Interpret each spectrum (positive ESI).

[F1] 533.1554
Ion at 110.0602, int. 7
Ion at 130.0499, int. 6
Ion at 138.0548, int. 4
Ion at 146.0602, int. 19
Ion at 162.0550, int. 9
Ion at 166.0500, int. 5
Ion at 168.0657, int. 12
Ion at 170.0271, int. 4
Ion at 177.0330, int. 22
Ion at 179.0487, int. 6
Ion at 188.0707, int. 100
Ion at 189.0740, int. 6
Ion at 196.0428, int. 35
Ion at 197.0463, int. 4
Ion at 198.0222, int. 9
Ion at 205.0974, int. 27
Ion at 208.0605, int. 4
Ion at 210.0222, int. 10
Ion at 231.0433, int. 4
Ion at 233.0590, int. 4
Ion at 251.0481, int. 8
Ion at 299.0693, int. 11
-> C20H29N4O11S+; most likely C20H28N4O11S as [M+H]+. No structure assigned. This scan alone may not settle the call. Confidence 0.75. It comes off at 1.1 min.
Fragment ions: 110.0602 = C6H8NO+; 130.0499 = C5H8NO3+; 146.0602 = C9H8NO+; 162.0550 = C9H8NO2+; 166.0500 = C8H8NO3+; 168.0657 = C8H10NO3+; 188.0707 = C11H10NO2+; 196.0428 = C9H10NO2S+; 198.0222 = C8H8NO3S+; 205.0974 = C11H13N2O2+; 208.0605 = C10H10NO4+; 210.0222 = C9H8NO3S+; 299.0693 = C12H15N2O5S+

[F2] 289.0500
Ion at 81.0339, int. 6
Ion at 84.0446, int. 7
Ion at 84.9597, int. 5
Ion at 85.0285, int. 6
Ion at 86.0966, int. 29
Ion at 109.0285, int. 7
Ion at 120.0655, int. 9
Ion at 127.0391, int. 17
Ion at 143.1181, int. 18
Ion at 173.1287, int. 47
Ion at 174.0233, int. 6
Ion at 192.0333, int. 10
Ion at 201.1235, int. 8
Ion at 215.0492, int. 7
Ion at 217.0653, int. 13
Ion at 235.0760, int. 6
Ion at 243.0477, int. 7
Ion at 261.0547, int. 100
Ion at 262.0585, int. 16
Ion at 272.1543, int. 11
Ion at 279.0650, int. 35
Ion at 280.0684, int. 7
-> Likely iron adduct ion: FeC14H17O3+. This scan alone may not settle the call. Confidence 0.66. It comes off at 1.1 min.

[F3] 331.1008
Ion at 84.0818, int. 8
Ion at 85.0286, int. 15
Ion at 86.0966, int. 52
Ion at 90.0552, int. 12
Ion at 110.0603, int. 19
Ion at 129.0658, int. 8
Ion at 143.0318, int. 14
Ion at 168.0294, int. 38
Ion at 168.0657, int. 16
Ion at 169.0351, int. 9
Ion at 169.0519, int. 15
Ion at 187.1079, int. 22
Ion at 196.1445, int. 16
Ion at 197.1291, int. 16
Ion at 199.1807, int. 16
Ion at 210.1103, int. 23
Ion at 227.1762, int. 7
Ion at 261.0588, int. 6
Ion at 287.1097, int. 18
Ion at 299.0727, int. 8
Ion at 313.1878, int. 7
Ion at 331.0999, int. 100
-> Precursor loses CO2 to 287.1097. By mass alone: 129.0658 C5H9N2O2+, 110.0603 C6H8NO+, 90.0552 C3H8NO2+, 86.0966 C5H12N+, 85.0286 C4H5O2+. Commonly read as 86.0966 (leucine or isoleucine immonium), though other structures fit. It comes off at 1.0 min.

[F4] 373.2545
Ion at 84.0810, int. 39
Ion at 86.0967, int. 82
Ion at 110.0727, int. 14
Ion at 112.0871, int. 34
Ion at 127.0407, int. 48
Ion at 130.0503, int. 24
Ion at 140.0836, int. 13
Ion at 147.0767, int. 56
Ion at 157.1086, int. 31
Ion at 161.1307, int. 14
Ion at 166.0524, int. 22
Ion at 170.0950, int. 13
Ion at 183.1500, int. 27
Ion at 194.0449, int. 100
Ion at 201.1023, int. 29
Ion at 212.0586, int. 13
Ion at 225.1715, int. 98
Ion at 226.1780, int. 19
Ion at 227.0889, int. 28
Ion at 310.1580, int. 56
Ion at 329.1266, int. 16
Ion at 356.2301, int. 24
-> By mass alone: 147.0767 C5H11N2O3+, 130.0503 C5H8NO3+, 86.0967 C5H12N+, 84.0810 C5H10N+. Commonly read as 86.0967 (leucine or isoleucine immonium), 84.0810 (lysine or pipecolate immonium), though other structures fit. It comes off at 1.0 min.

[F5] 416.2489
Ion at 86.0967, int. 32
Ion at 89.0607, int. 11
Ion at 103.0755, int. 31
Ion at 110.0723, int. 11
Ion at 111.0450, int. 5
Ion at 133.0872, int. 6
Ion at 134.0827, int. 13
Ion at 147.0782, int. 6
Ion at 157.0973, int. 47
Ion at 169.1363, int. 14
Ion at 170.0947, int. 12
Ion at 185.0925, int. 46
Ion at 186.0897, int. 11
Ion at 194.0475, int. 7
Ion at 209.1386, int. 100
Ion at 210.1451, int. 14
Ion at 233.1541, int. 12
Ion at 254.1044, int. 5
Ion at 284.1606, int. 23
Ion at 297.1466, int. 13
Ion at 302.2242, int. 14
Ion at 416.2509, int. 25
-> By mass alone: 157.0973 C7H13N2O2+, 111.0450 C6H7O2+, 86.0967 C5H12N+. Commonly read as 86.0967 (leucine or isoleucine immonium), though other structures fit. It comes off at 1.1 min.

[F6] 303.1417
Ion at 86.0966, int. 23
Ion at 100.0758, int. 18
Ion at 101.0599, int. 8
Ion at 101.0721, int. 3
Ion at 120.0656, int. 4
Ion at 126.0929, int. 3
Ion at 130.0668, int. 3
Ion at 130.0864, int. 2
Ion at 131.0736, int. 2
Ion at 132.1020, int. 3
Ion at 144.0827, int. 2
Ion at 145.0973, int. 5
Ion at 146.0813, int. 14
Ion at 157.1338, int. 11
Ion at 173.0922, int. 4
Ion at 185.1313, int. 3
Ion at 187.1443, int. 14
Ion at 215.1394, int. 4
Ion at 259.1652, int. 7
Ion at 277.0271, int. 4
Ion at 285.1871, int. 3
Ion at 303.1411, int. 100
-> By mass alone: 173.0922 C7H13N2O3+, 157.1338 C8H17N2O+, 146.0813 C6H12NO3+, 145.0973 C6H13N2O2+, 120.0656 C4H10NO3+, 101.0599 C5H9O2+, 100.0758 C5H10NO+, 86.0966 C5H12N+. Commonly read as 86.0966 (leucine or isoleucine immonium), though other structures fit. It comes off at 1.1 min.

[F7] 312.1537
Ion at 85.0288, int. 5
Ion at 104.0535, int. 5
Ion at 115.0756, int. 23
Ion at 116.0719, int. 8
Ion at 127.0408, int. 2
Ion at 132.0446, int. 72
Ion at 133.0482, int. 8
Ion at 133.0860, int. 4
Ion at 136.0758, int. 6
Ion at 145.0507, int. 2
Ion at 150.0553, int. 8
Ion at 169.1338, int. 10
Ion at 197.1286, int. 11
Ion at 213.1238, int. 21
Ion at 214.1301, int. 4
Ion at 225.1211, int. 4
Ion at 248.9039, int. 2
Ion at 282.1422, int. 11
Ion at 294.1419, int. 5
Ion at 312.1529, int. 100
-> Ion formula probably C12H23N3NaO5+. Confidence 0.51. It comes off at 1.0 min.
Fragment ions: 85.0288 = C4H5O2+; 115.0756 = C6H11O2+; 132.0446 = C8H6NO+; 133.0860 = C6H13O3+; 136.0758 = C8H10NO+; 150.0553 = C8H8NO2+; 169.1338 = C9H17N2O+; 197.1286 = C10H17N2O2+; 213.1238 = C10H17N2O3+ loss of C2H6NNaO2; 225.1211 = C9H18N2NaO3+ loss of C3H5NO2; 282.1422 = C11H21N3NaO4+ loss of CH2O; 294.1419 = C12H21N3NaO4+ loss of H2O; 312.1529 = C12H23N3NaO5+ (precursor)

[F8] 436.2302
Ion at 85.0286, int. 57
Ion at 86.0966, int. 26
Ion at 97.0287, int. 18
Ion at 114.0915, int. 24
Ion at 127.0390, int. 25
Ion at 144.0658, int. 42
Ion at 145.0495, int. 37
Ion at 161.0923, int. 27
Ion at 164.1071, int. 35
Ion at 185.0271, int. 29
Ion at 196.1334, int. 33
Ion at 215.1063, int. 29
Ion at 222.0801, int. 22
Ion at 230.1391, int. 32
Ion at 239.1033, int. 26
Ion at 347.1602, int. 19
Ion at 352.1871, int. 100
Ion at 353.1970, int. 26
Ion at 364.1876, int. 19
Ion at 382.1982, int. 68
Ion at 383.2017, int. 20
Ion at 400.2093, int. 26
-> Ion formula probably C18H34N3O9+. This scan alone may not settle the call. Confidence 0.74. It comes off at 1.0 min.
Fragment ions: 85.0286 = C4H5O2+; 86.0966 = C5H12N+; 97.0287 = C5H5O2+; 114.0915 = C6H12NO+; 127.0390 = C6H7O3+; 144.0658 = C6H10NO3+; 145.0495 = C6H9O4+; 161.0923 = C6H13N2O3+; 164.1071 = C10H14NO+; 196.1334 = C11H18NO2+; 215.1063 = C14H15O2+; 222.0801 = C14H10N2O+•; 230.1391 = C11H20NO4+; 239.1033 = C11H15N2O4+; 347.1602 = C18H23N2O5+ loss of H11NO4; 352.1871 = C17H26N3O5+ loss of CH8O4; 364.1876 = C18H26N3O5+ loss of H8O4; 382.1982 = C18H28N3O6+ loss of 3 H2O; 400.2093 = C18H30N3O7+ loss of 2 H2O

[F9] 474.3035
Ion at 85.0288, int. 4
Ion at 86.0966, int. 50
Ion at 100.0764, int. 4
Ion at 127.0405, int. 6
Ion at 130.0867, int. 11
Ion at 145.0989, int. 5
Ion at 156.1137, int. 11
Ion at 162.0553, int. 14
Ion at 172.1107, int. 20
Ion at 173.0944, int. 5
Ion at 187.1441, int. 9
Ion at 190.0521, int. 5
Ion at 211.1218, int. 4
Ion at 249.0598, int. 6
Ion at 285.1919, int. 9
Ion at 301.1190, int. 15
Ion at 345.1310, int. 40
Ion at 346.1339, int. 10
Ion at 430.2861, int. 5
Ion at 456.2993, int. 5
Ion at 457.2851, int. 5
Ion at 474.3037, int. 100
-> By mass alone: 130.0867 C6H12NO2+, 100.0764 C5H10NO+, 86.0966 C5H12N+, 85.0288 C4H5O2+. Commonly read as 86.0966 (leucine or isoleucine immonium), though other structures fit. It comes off at 1.1 min.

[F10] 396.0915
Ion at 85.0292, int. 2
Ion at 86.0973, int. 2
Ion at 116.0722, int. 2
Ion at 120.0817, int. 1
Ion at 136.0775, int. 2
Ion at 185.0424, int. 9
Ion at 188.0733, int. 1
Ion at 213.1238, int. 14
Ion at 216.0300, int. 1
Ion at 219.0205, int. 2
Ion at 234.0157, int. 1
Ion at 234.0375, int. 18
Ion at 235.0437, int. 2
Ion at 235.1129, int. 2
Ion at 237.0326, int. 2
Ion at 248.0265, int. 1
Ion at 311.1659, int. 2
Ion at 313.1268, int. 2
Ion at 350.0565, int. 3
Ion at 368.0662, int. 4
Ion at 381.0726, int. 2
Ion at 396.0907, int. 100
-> Ion formula probably C15H19NNaO10+. It comes off at 1.0 min.

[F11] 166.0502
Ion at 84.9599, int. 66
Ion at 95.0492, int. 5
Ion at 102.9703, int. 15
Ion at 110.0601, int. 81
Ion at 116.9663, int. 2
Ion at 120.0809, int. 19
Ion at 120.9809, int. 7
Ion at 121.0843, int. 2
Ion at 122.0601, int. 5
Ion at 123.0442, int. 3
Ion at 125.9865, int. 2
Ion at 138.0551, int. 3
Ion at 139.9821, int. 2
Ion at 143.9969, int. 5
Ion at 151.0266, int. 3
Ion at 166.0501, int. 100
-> The ion is C8H8NO3+. Possibly formed in the source. It comes off at 1.1 min.

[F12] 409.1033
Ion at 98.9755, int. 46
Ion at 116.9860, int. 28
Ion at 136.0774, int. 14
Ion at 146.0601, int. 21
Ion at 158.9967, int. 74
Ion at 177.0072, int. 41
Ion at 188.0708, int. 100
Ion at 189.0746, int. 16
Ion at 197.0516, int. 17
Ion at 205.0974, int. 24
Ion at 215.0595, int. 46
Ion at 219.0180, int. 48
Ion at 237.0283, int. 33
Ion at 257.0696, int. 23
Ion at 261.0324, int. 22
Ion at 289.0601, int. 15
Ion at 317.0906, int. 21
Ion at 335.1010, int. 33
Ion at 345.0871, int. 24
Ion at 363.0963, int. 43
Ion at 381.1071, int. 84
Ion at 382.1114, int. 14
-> Likely metal adduct ion. Confidence 0.64. It comes off at 1.0 min.

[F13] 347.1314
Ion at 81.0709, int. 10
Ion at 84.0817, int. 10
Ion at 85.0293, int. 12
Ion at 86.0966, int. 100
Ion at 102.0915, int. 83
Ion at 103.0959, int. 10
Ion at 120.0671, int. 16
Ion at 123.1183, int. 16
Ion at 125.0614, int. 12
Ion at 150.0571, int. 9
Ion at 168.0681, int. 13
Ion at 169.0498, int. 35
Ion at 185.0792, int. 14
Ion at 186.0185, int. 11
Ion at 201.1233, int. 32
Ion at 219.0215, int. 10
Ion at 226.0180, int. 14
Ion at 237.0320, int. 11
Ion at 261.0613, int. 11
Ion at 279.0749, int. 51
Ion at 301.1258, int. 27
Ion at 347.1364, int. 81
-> Precursor loses CH2O2 to 301.1258, C6H10O5 to 185.0792. By mass alone: 102.0915 C5H12NO+, 86.0966 C5H12N+, 85.0293 C4H5O2+, 84.0817 C5H10N+. Commonly read as 86.0966 (leucine or isoleucine immonium), though other structures fit. It comes off at 1.1 min.

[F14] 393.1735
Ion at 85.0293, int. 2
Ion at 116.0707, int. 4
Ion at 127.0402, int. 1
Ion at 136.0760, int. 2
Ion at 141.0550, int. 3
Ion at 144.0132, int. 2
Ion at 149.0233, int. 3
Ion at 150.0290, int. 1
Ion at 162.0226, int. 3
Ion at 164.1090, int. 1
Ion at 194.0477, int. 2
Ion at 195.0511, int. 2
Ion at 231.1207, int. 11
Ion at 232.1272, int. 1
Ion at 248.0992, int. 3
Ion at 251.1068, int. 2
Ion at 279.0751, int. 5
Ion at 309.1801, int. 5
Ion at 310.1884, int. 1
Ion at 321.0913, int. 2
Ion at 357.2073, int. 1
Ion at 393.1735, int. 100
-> Ion formula probably C15H30NaO10+. This scan alone may not settle the call. It comes off at 1.1 min.

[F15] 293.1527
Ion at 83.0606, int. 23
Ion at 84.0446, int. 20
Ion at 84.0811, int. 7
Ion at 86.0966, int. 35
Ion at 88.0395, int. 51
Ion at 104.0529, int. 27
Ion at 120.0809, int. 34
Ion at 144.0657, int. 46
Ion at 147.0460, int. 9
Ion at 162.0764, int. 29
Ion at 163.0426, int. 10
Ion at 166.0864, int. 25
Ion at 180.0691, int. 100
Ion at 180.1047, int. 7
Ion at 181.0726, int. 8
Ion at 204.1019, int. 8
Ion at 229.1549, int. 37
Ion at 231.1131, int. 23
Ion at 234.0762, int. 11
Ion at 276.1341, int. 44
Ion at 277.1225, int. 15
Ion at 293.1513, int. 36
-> C12H25N2O4S+; most likely C12H24N2O4S as [M+H]+. No structure assigned. This scan alone may not settle the call. Confidence 0.79. It comes off at 1.0 min.
Fragment ions: 83.0606 = C4H7N2+; 84.0446 = C4H6NO+; 84.0811 = C5H10N+; 86.0966 = C5H12N+; 88.0395 = C3H6NO2+; 104.0529 = C4H10NS+; 120.0809 = C8H10N+; 144.0657 = C6H10NO3+; 162.0764 = C6H12NO4+; 163.0426 = C6H11O3S+; 166.0864 = C9H12NO2+; 180.0691 = C6H14NO3S+; 180.1047 = C7H18NO2S+; 229.1549 = C11H21N2O3+ loss of CH4OS; 277.1225 = C11H21N2O4S+ loss of CH4; 293.1513 = C12H25N2O4S+ (precursor)

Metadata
Sample origin: Zea mays
MS platform: Q-Exactive
Study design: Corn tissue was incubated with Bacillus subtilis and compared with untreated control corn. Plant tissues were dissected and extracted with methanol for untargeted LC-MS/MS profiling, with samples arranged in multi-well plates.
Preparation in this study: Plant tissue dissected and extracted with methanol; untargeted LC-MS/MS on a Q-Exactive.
Treatment: untreated control
Extract: methanol
Material: corn plant tissue
Title: Corn-Bacillus Interaction V
Accession: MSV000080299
